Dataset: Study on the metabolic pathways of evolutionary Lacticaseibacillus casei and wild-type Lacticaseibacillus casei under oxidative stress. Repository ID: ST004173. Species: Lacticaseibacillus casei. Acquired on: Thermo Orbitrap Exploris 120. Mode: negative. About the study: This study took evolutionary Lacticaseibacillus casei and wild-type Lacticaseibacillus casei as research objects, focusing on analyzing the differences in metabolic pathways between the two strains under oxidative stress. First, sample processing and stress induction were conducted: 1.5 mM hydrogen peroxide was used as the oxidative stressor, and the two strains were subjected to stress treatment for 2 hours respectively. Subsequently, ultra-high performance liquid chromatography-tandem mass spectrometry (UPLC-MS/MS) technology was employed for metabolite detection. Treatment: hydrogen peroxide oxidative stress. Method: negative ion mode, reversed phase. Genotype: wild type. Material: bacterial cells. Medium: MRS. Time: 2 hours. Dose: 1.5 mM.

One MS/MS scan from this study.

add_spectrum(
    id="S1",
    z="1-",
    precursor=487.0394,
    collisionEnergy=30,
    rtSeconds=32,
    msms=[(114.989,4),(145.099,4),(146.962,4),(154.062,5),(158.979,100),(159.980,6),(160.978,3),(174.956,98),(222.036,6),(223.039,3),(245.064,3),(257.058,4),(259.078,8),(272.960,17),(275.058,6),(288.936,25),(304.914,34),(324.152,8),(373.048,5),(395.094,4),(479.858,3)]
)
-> Reads as inorganic or metal-containing ion. Confidence 0.65.
